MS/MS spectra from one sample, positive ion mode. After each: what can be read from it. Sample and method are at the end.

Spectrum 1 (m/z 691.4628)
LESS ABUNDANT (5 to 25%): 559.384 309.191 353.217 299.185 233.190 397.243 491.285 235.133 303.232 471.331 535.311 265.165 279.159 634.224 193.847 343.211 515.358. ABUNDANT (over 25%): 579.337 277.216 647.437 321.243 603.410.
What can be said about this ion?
Best ion formula, uncertain: C36H67O12+. (p = 0.64). tR 49.1 min.
Annotated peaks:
  233.190 = C16H25O+
  235.133 = C14H19O3+
  265.165 = C12H25O6+
  277.216 = C18H29O2+
  279.159 = C16H23O4+
  299.185 = C16H27O5+
  303.232 = C20H31O2+
  309.191 = C14H29O7+
  321.243 = C20H33O3+
  343.211 = C18H31O6+
  353.217 = C16H33O8+
  397.243 = C18H37O9+
  471.331 = C26H47O7+
  491.285 = C24H43O10+
  515.358 = C28H51O8+
  535.311 = C26H47O11+
  559.384 = C30H55O9+
  579.337 = C28H51O12+
  603.410 = C32H59O10+ loss of C4H8O2
  647.437 = C34H63O11+ loss of C2H4O
Possible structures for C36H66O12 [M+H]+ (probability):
  CCCCCCCCc1ccc(OCCOCCOCCOCCOCCOCCOCCOCCOCCOCCOCCO)cc1, p=0.09
  Octoxynol-11, CC(C)(C)CC(C)(C)c1ccc(OCCOCCOCCOCCOCCOCCOCCOCCOCCOCCOCCO)cc1, p=0.07
  none of these, p=0.84

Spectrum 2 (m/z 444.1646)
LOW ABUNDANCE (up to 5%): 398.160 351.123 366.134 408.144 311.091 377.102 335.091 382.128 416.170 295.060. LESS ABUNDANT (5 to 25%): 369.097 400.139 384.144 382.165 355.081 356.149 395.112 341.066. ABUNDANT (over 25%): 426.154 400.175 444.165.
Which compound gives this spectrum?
Ion C23H26NO8+, likely [M+H]+ of C23H25NO8; structure open. (p = 0.89). tR 42.4 min.
Annotated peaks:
  341.066 = C18H13O7+
  351.123 = C21H19O5+ loss of C2H7NO3
  355.081 = C19H15O7+ loss of C4H11NO
  356.149 = C20H22NO5+ loss of C3H4O3
  369.097 = C20H17O7+ loss of C3H9NO
  382.165 = C22H24NO5+ loss of CH2O3
  384.144 = C21H22NO6+ loss of C2H4O2
  395.112 = C22H19O7+ loss of CH7NO
  398.160 = C22H24NO6+ loss of CH2O2
  400.139 = C21H22NO7+ loss of C2H4O
  400.175 = C22H26NO6+ loss of CO2
  426.154 = C23H24NO7+ loss of H2O
  444.165 = C23H26NO8+ precursor

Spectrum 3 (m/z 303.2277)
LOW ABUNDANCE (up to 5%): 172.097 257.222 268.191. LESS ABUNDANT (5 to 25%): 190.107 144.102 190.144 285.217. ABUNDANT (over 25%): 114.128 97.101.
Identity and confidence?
Best ion formula, uncertain: C15H31N2O4+. (p = 0.55). tR 48.1 min.
Annotated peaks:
  97.101 = C7H13+
  114.128 = C7H16N+
  144.102 = C7H14NO2+
  172.097 = C8H14NO3+
  190.107 = C8H16NO4+
  190.144 = C9H20NO3+
  285.217 = C15H29N2O3+ loss of H2O

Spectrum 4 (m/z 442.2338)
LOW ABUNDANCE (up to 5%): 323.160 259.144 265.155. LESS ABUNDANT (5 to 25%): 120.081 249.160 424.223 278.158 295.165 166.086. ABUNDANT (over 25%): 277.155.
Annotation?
Tentatively Phebestin, CC(C)C(NC(=O)C(O)C(N)Cc1ccccc1)C(=O)NC(Cc1ccccc1)C(=O)O or a related isomer (C24H31N3O5, [M+H]+). (p = 0.51). tR 45.9 min.
Annotated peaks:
  120.081 = C8H10N+
  166.086 = C9H12NO2+
  249.160 = C14H21N2O2+
  277.155 = C15H21N2O3+
  295.165 = C15H23N2O4+
  424.223 = C24H30N3O4+ loss of H2O
Possible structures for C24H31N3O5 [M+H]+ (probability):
  Phebestin, CC(C)C(NC(=O)C(O)C(N)Cc1ccccc1)C(=O)NC(Cc1ccccc1)C(=O)O, p=0.34
  none of these, p=0.66

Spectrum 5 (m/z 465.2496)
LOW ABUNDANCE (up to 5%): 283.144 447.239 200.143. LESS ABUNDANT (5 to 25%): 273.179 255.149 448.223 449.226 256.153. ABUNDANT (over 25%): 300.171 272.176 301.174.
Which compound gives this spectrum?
Tentatively CC(C)CC(NC(=O)C(N)Cc1c[nH]c2ccccc12)C(=O)NC(Cc1ccccc1)C(=O)O or a related isomer (C26H32N4O4, [M+H]+). Likely class: Polypeptides. (p = 0.52). tR 49.8 min.
Annotated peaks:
  255.149 = C16H19N2O+
  272.176 = C16H22N3O+
  283.144 = C17H19N2O2+
  300.171 = C17H22N3O2+
  448.223 = C26H30N3O4+ loss of NH3
Possible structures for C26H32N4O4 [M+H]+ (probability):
  CC(C)CC(NC(=O)C(N)Cc1c[nH]c2ccccc12)C(=O)NC(Cc1ccccc1)C(=O)O, p=0.15
  CCC(C)C(NC(=O)C(N)Cc1c[nH]c2ccccc12)C(=O)NC(Cc1ccccc1)C(=O)O, p=0.08
  none of these, p=0.77

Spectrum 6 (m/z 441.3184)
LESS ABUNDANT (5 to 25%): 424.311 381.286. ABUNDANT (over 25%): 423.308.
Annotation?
Tentatively Leupeptin Pr-LL, CCC(=O)NC(CC(C)C)C(=O)NC(CC(C)C)C(=O)NC(C=O)CCCNC(=N)N or a related isomer (C21H40N6O4, [M+H]+). Likely class: Carboxylic acids and derivatives. (p = 0.65). tR 39.0 min.
Annotated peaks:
  381.286 = C20H37N4O3+ loss of CH4N2O
  423.308 = C21H39N6O3+ loss of H2O
Possible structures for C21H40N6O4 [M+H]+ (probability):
  Leupeptin Pr-LL, CCC(=O)NC(CC(C)C)C(=O)NC(CC(C)C)C(=O)NC(C=O)CCCNC(=N)N, p=0.65
  CCCCC(NC(=O)CC)C(=O)NC(CCCC)C(=O)NC(C=O)CCCNC(=N)N, p=0.07
  none of these, p=0.28

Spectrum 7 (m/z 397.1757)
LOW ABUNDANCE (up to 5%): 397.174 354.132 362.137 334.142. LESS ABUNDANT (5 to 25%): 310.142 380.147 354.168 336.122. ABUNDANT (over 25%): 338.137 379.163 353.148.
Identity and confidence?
Ion C22H25N2O5+, likely [M+H]+ of C22H24N2O5; structure open. (p = 0.86). tR 48.3 min.
Annotated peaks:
  310.142 = C19H20NO3+ loss of C3H5NO2
  336.122 = C20H18NO4+ loss of C2H7NO
  338.137 = C20H20NO4+ loss of C2H5NO
  353.148 = C20H21N2O4+ loss of C2H4O
  354.168 = C21H24NO4+ loss of HNCO
  379.163 = C22H23N2O4+ loss of H2O
  380.147 = C22H22NO5+ loss of NH3
  397.174 = C22H25N2O5+ precursor

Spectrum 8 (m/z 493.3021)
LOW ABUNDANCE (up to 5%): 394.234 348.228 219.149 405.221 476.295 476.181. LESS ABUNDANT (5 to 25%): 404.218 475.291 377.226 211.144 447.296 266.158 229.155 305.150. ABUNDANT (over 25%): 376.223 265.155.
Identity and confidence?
Best ion formula, uncertain: C25H41N4O6+. (p = 0.68). tR 38.3 min.
Annotated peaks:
  211.144 = C11H19N2O2+
  229.155 = C11H21N2O3+
  265.155 = C14H21N2O3+
  305.150 = C16H21N2O4+
  376.223 = C20H30N3O4+
  404.218 = C21H30N3O5+ loss of C4H11NO
  447.296 = C24H39N4O4+ loss of CH2O2
  475.291 = C25H39N4O5+ loss of H2O

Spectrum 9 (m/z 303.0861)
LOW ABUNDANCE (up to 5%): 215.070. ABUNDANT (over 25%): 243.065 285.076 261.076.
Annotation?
Ion C16H15O6+, likely [M+H]+ of C16H14O6; structure open. (p = 0.84). tR 49.9 min.
Annotated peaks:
  243.065 = C14H11O4+ loss of C2H4O2
  261.076 = C14H13O5+ loss of C2H2O
  285.076 = C16H13O5+ loss of H2O

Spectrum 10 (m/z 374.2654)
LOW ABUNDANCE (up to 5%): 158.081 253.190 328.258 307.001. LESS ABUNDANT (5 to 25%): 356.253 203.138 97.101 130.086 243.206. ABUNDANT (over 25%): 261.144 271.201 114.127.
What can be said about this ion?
Ion C18H36N3O5+, likely [M+H]+ of C18H35N3O5; structure open. Likely class: Peptidomimetics. (p = 0.86). tR 39.4 min.
Annotated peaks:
  97.101 = C7H13+
  114.127 = C7H16N+
  130.086 = C6H12NO2+
  158.081 = C7H12NO3+
  203.138 = C9H19N2O3+
  243.206 = C13H27N2O2+
  253.190 = C14H25N2O2+
  261.144 = C11H21N2O5+
  271.201 = C14H27N2O3+
  356.253 = C18H34N3O4+ loss of H2O

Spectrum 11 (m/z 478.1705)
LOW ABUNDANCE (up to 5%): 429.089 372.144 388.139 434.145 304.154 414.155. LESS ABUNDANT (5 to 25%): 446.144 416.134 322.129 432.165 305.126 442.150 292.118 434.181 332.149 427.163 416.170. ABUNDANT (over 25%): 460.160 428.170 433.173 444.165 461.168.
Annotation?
Best ion formula, uncertain: C23H28NO10+. (p = 0.81). tR 42.4 min.
Annotated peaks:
  292.118 = C15H18NO5+
  322.129 = C16H20NO6+
  332.149 = C18H22NO5+
  372.144 = C20H22NO6+
  416.134 = C21H22NO8+ loss of C2H6O2
  416.170 = C22H26NO7+ loss of CH2O3
  432.165 = C22H26NO8+ loss of CH2O2
  434.181 = C22H28NO8+ loss of CO2
  442.150 = C23H24NO8+ loss of 2 H2O
  446.144 = C22H24NO9+ loss of CH4O
  460.160 = C23H26NO9+ loss of H2O

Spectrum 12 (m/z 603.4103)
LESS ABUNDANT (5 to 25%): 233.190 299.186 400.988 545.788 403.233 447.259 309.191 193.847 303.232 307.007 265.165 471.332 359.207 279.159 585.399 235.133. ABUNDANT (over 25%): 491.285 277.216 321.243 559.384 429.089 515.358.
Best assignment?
Best ion formula, uncertain: C32H59O10+. (p = 0.79). tR 50.6 min.
Annotated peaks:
  233.190 = C16H25O+
  235.133 = C14H19O3+
  265.165 = C12H25O6+
  277.216 = C18H29O2+
  279.159 = C16H23O4+
  299.186 = C16H27O5+
  303.232 = C20H31O2+
  309.191 = C14H29O7+
  321.243 = C20H33O3+
  359.207 = C18H31O7+
  403.233 = C20H35O8+
  447.259 = C22H39O9+
  471.332 = C26H47O7+
  491.285 = C24H43O10+
  515.358 = C28H51O8+ loss of C4H8O2
  559.384 = C30H55O9+ loss of C2H4O
  585.399 = C32H57O9+ loss of H2O

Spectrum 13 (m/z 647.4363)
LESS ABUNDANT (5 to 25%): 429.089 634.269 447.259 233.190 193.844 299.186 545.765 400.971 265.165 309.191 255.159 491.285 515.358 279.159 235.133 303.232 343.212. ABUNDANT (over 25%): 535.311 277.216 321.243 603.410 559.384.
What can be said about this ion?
Best ion formula, uncertain: C34H63O11+. (p = 0.57). tR 48.1 min.
Annotated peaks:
  233.190 = C16H25O+
  235.133 = C14H19O3+
  255.159 = C14H23O4+
  265.165 = C12H25O6+
  277.216 = C18H29O2+
  279.159 = C16H23O4+
  299.186 = C16H27O5+
  303.232 = C20H31O2+
  309.191 = C14H29O7+
  321.243 = C20H33O3+
  343.212 = C18H31O6+
  447.259 = C22H39O9+
  491.285 = C24H43O10+
  515.358 = C28H51O8+
  535.311 = C26H47O11+
  559.384 = C30H55O9+ loss of C4H8O2
  603.410 = C32H59O10+ loss of C2H4O
Possible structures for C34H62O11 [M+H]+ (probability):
  Oxtoxynol-10, CC(C)(C)CC(C)(C)c1ccc(OCCOCCOCCOCCOCCOCCOCCOCCOCCOCCO)cc1, p=0.05
  CC(C)(C)c1ccc(OCCOCCOCCOCCOCCOCCOCCOCCOCCOCCO)c(C(C)(C)C)c1, p=0.05
  none of these, p=0.90

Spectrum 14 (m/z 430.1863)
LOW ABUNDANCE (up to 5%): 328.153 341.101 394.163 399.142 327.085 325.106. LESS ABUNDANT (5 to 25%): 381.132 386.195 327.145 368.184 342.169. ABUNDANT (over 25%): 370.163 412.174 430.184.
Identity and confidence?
Best ion formula, uncertain: C23H28NO7+. (p = 0.81). tR 39.6 min.
Annotated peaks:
  327.145 = C16H23O7+
  342.169 = C20H24NO4+ loss of C3H4O3
  368.184 = C22H26NO4+ loss of CH2O3
  370.163 = C21H24NO5+ loss of C2H4O2
  381.132 = C22H21O6+ loss of CH7NO
  386.195 = C22H28NO5+ loss of CO2
  412.174 = C23H26NO6+ loss of H2O
  430.184 = C23H28NO7+ precursor

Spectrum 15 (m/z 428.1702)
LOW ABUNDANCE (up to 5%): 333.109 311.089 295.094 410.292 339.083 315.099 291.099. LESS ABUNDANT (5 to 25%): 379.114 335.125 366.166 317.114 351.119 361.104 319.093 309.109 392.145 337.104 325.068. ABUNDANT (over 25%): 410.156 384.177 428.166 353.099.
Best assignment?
Ion C23H26NO7+, likely [M+H]+ of C23H25NO7; structure open. (p = 0.91). tR 43.6 min.
Annotated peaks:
  309.109 = C19H17O4+
  311.089 = C18H15O5+
  317.114 = C21H17O3+
  319.093 = C20H15O4+
  325.068 = C18H13O6+
  333.109 = C21H17O4+ loss of C2H9NO3
  335.125 = C21H19O4+ loss of C2H7NO3
  337.104 = C20H17O5+ loss of C3H9NO2
  351.119 = C21H19O5+ loss of C2H7NO2
  353.099 = C20H17O6+ loss of C3H9NO
  361.104 = C22H17O5+ loss of CH9NO2
  379.114 = C22H19O6+ loss of CH7NO
  384.177 = C22H26NO5+ loss of CO2
  428.166 = C23H26NO7+ precursor

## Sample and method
Species: Streptomyces sp. MBT76
Acquired on: LTQ Orbitrap
Sample: method: LTQ Orbitrap, DDA
Dataset: Qinichelins, novel catecholate-hydroxamate siderophores
Tags: Qinichelins Streptomyces Siderophore
Repository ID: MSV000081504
